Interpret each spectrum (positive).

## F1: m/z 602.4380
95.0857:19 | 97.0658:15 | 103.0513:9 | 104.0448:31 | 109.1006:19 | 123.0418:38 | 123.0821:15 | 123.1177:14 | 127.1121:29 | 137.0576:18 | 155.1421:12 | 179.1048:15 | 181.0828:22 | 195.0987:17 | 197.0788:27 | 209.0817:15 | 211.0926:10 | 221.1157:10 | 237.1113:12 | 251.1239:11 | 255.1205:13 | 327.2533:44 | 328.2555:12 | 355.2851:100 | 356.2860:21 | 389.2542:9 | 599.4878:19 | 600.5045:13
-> Low-mass fragments fit 127.1121 C8H15O+, 95.0857 C7H11+. Retention 10.2 min.

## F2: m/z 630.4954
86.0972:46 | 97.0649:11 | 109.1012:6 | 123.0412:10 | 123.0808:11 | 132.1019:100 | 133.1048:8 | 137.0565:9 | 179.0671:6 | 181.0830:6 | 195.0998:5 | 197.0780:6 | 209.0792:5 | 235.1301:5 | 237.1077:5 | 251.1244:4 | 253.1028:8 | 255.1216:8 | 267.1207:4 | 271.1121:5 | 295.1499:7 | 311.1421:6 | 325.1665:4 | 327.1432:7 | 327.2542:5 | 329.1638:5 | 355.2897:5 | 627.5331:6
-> Low-mass fragments fit 132.1019 C6H14NO2+, 123.0808 C8H11O+, 109.1012 C8H13+, 97.0649 C6H9O+. Retention 10.2 min.

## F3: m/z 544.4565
81.0704:7 [C6H9+] | 95.0866:8 [C7H11+] | 97.0645:5 [C6H9O+] | 109.1026:5 | 123.0425:5 | 123.0804:13 [C8H11O+] | 127.1118:21 [C8H15O+] | 132.0999:7 | 137.0569:6 | 137.0965:6 [C9H13O+] | 155.1427:30 [C10H19O+] | 179.1044:6 | 181.0842:6 | 195.0968:5 | 197.0794:6 | 209.0759:6 | 255.1170:5 | 267.1182:4 | 355.2839:100 [C21H39O4+ loss of C10H23NO2] | 356.2862:13 | 357.2943:5 | 377.2682:14 | 383.3157:43 [C23H43O4+ loss of C8H19NO2] | 384.3186:10 | 405.3003:6
-> Ion formula probably C31H62NO6+. Retention 10.6 min.

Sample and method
Sample origin: Homo sapiens
MS platform: maXis
Sample: material: milk feed; clinical group: preterm infant; method: C18 RP-UHPLC, positive mode, Bruker maXis
Data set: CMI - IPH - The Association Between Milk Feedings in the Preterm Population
Keywords: human, preterm infant, breastmilk, fecal, IPH
Accession: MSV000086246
